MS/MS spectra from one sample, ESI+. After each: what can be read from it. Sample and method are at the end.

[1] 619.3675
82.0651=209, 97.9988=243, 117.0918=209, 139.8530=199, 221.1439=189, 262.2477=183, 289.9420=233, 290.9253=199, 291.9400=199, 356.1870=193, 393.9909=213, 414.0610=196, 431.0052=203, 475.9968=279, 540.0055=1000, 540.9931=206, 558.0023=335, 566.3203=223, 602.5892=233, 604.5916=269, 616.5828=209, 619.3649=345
Fragments with one fitting formula: 117.0918 C6H13O2+, 82.0651 C5H8N+. Eluted at 691 s.

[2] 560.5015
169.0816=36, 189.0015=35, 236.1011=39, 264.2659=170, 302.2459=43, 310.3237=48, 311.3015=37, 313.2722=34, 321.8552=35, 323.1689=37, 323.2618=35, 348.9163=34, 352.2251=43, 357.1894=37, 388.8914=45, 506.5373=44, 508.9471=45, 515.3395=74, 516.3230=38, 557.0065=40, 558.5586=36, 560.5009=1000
Ion formula C34H67NNaO3+; adduct and structure open. This ion alone may not settle the call. Eluted at 753 s.

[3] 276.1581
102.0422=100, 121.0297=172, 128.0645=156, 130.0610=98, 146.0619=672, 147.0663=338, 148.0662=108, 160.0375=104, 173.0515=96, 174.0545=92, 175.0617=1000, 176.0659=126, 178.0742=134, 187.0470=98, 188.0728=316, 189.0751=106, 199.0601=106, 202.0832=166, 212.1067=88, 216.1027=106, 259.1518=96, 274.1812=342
C16H22NO3+; most likely C16H21NO3 as [M+H]+. No structure assigned. Much of the strong signal is not assigned to this ion. Eluted at 525 s.

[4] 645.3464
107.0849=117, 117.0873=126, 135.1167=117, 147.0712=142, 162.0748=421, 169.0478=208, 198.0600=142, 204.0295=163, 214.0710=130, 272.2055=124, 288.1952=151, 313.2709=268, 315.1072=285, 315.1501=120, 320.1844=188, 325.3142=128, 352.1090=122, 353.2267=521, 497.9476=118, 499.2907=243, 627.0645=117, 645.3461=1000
Ion formula C30H54NaO13+; adduct and structure open. This scan alone may not settle the call. Eluted at 378 s.

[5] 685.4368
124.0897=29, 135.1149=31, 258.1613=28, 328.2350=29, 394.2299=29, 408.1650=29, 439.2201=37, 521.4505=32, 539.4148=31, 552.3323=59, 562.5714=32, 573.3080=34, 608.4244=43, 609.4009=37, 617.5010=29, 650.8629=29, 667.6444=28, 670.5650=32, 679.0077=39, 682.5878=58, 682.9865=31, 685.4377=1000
Ion formula C42H63NaO4P+; adduct and structure open. This ion alone may not settle the call. Eluted at 768 s.

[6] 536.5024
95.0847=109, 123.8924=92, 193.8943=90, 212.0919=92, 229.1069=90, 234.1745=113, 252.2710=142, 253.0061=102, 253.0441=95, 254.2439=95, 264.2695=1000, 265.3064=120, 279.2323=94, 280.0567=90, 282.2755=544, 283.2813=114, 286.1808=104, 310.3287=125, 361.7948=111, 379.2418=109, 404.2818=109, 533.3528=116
C34H66NO3+; most likely C34H65NO3 as [M+H]+. No structure assigned. Eluted at 710 s.

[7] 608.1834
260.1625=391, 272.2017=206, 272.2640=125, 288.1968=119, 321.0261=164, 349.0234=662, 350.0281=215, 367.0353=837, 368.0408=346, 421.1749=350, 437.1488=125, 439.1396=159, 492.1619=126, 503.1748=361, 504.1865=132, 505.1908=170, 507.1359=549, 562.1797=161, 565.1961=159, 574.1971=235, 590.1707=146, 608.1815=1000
Losses from the precursor: H2O to 590.1707, H2S to 574.1971, CH2O2 to 562.1797. Eluted at 377 s.

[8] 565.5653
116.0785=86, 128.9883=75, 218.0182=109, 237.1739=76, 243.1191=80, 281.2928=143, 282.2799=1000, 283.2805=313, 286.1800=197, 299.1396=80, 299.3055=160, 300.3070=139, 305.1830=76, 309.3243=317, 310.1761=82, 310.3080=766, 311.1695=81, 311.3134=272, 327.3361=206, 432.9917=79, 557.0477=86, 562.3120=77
Ion formula probably C36H73N2O2+. Eluted at 651 s.
Chance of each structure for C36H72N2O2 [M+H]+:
  N-[2-(hexadecanoylamino)ethyl]octadecanamide, CCCCCCCCCCCCCCCCCC(=O)NCCNC(=O)CCCCCCCCCCCCCCC, p=0.20
  N-[4-(hexadecanoylamino)butyl]hexadecanamide, CCCCCCCCCCCCCCCC(=O)NCCCCNC(=O)CCCCCCCCCCCCCCC, p=0.08
  something else, p=0.72
Peaks:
  m/z 281.2928 C18H37N2+
  m/z 282.2799 C18H36NO+
  m/z 299.3055 C18H39N2O+
  m/z 309.3243 C20H41N2+
  m/z 310.3080 C20H40NO+
  m/z 327.3361 C20H43N2O+

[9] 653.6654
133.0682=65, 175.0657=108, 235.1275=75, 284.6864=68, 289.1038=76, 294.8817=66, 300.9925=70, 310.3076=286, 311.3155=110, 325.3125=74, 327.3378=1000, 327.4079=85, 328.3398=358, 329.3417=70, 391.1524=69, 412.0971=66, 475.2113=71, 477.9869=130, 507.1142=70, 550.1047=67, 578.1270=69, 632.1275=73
Ion formula probably C40H85N4O2+. This scan alone may not settle the call. Eluted at 407 s.
Peaks:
  m/z 311.3155 C18H39N4+
  m/z 325.3125 C21H41O2+
  m/z 327.3378 C20H43N2O+

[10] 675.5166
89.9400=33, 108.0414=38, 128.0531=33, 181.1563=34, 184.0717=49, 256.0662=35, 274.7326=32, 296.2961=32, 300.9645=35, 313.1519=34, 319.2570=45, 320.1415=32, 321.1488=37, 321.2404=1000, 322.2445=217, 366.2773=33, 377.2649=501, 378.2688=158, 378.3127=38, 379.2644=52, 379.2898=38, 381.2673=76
Ion formula probably C39H72NaO7+. Eluted at 476 s.
Peaks:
  m/z 377.2649 C21H38NaO4+

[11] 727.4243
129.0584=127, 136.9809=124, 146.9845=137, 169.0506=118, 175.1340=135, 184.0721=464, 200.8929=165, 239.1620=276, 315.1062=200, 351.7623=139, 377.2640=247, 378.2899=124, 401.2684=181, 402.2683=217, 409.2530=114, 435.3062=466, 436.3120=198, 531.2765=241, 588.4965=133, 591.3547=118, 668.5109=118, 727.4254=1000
Unassigned. Eluted at 479 s.

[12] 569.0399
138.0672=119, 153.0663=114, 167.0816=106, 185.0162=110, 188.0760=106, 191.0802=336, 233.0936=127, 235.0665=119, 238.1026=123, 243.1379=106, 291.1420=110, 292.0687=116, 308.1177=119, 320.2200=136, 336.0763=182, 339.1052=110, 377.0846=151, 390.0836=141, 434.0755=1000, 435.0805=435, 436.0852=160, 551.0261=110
Losses from the precursor: H2O to 551.0261. Eluted at 340 s.

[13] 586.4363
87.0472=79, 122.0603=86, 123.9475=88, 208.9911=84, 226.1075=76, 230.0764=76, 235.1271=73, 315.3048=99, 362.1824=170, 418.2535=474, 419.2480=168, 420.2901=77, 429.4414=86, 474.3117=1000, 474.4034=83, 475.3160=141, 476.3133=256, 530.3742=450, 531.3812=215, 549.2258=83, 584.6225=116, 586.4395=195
Ion formula probably C38H56N3O2+. Eluted at 702 s.
Peaks:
  m/z 122.0603 C7H8NO+
  m/z 315.3048 C23H39+
  m/z 420.2901 C28H38NO2+ (C10H18N2 lost)
  m/z 474.3117 C30H40N3O2+ (C8H16 lost)
  m/z 530.3742 C34H48N3O2+ (C4H8 lost)
  m/z 586.4395 C38H56N3O2+ precursor

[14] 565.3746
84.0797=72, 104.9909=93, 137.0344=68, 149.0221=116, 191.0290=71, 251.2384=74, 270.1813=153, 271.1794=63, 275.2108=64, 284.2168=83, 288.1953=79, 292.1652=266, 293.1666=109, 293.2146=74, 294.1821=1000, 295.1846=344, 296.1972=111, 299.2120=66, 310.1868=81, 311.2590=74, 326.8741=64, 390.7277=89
Ion formula probably C36H50N2NaO2+. This ion alone may not settle the call. Eluted at 375 s.
Peaks:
  m/z 84.0797 C5H10N+
  m/z 137.0344 C6H5N2O2+
  m/z 251.2384 C17H31O+
  m/z 270.1813 C16H25NNaO+
  m/z 292.1652 C18H23NNaO+
  m/z 294.1821 C18H25NNaO+
  m/z 296.1972 C18H27NNaO+

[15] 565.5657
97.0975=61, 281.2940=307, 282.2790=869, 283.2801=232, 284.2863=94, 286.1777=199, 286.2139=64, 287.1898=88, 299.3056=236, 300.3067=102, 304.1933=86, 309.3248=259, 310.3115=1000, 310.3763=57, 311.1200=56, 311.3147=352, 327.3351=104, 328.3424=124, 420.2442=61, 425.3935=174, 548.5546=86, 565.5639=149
Tentatively N-[2-(hexadecanoylamino)ethyl]octadecanamide, CCCCCCCCCCCCCCCCCC(=O)NCCNC(=O)CCCCCCCCCCCCCCC or a related isomer (C36H72N2O2, [M+H]+). This scan alone may not settle the call. Eluted at 609 s.
Chance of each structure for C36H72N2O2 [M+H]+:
  N-[2-(hexadecanoylamino)ethyl]octadecanamide, CCCCCCCCCCCCCCCCCC(=O)NCCNC(=O)CCCCCCCCCCCCCCC, p=0.69
  something else, p=0.31
Peaks:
  m/z 281.2940 C18H37N2+
  m/z 282.2790 C18H36NO+
  m/z 299.3056 C18H39N2O+
  m/z 309.3248 C20H41N2+
  m/z 310.3115 C20H40NO+
  m/z 327.3351 C20H43N2O+
  m/z 565.5639 C36H73N2O2+ precursor

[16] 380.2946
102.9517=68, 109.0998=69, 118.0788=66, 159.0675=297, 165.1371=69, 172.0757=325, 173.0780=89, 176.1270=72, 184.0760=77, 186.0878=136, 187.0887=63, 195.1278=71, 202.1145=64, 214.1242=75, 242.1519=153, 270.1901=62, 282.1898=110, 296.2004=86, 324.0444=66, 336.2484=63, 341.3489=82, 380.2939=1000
Ion formula probably C26H38NO+. This scan alone may not settle the call. Eluted at 495 s.

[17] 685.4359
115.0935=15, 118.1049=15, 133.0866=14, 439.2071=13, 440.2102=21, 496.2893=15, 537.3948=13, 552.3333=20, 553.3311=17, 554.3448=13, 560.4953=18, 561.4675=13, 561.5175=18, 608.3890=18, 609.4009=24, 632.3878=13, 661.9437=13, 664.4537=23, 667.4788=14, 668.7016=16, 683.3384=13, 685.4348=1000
Ion formula probably C42H63NaO4P+. This ion alone may not settle the call. Eluted at 770 s.

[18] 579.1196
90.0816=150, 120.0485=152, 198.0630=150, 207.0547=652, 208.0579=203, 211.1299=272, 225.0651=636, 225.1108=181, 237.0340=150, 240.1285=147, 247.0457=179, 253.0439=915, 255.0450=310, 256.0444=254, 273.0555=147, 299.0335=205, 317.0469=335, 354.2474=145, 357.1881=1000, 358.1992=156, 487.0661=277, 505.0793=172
Ion formula probably C27H23N4O9S+. This scan alone may not settle the call. Eluted at 292 s.
Peaks:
  m/z 120.0485 C4H10NOS+
  m/z 505.0793 C24H17N4O7S+ (C3H6O2 lost)

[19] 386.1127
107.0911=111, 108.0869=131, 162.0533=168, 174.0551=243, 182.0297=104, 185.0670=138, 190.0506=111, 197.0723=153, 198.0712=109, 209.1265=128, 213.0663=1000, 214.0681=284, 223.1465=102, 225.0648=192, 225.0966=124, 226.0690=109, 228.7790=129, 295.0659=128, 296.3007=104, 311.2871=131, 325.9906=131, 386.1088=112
Unassigned. Eluted at 408 s.

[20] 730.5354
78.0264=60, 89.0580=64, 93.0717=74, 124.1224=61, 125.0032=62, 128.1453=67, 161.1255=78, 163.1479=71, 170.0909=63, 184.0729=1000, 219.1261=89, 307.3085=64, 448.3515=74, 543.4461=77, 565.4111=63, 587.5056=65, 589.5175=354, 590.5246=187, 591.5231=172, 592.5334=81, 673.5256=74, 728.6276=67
Ion formula probably C40H77NO8P+. Class: Glycerophospholipids. Eluted at 636 s.
Peaks:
  m/z 163.1479 C12H19+
  m/z 184.0729 C5H15NO4P+
  m/z 448.3515 C24H51NO4P+
  m/z 587.5056 C38H67O4+ (C2H10NO4P lost)
  m/z 589.5175 C38H69O4+ (C2H8NO4P lost)
  m/z 590.5246 C34H73NO4P+ (C6H4O4 lost)
  m/z 592.5334 C37H70NO4+ (C3H7O4P lost)

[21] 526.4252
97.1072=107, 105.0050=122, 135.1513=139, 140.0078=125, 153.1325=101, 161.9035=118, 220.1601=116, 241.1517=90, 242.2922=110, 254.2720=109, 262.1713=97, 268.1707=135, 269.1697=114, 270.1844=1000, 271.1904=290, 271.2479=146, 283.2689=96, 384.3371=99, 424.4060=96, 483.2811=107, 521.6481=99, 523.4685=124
Ion formula probably C34H56NO3+. Eluted at 654 s.

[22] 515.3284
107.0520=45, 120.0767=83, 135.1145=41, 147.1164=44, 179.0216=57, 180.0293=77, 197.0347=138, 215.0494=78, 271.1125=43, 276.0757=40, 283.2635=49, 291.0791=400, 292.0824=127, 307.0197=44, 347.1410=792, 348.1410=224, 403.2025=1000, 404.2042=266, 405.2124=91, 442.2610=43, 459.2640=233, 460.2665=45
C31H48O4P+; most likely C31H47O4P as [M+H]+. No structure assigned. Eluted at 573 s.
Chance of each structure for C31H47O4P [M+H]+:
  CC(=O)CP(=O)(Oc1ccc(C(C)(C)C)cc1C(C)(C)C)Oc1ccc(C(C)(C)C)cc1C(C)(C)C (in silico), p=0.06
  CC(C)(C)c1cc2c(c(C(C)(C)C)c1)OP(=O)(O)Oc1c(cc(C(C)(C)C)cc1C(C)(C)C)CCC2, p=0.06
  something else, p=0.88
Peaks:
  m/z 147.1164 C11H15+
  m/z 197.0347 C9H10O3P+
  m/z 271.1125 C20H15O+
  m/z 291.0791 C15H16O4P+
  m/z 347.1410 C19H24O4P+ (C12H24 lost)
  m/z 403.2025 C23H32O4P+ (C8H16 lost)
  m/z 459.2640 C27H40O4P+ (C4H8 lost)

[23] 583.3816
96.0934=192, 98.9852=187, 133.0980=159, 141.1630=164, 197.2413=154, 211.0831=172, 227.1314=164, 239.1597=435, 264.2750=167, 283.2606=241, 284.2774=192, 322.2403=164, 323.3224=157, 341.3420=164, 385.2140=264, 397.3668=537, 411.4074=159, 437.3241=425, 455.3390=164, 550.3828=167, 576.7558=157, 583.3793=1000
Losses from the precursor: C6H10O4 to 437.3241. Fragments with one fitting formula: 141.1630 C10H21+. Eluted at 532 s.

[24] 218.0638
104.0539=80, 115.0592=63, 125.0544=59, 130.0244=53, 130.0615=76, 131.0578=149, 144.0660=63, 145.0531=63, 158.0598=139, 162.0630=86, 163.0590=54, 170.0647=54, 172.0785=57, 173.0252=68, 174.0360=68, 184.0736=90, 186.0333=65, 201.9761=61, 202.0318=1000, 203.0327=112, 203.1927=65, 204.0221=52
C12H12NOS+; most likely C12H11NOS as [M+H]+. No structure assigned. Eluted at 227 s.
Peaks:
  m/z 158.0598 C10H8NO+ (C2H4S lost)
  m/z 163.0590 C10H11S+ (C2HNO lost)
  m/z 174.0360 C10H8NS+ (C2H4O lost)
  m/z 202.0318 C11H8NOS+ (CH4 lost)

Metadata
Study organism: Homo sapiens
Instrument: maXis
Preparation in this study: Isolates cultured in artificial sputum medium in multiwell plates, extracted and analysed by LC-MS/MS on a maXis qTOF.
Medium: artificial sputum medium
Material: culture
Data set: CF Strains ASM Media
Tags: Cystic Fibrosis, isolates, pathogen
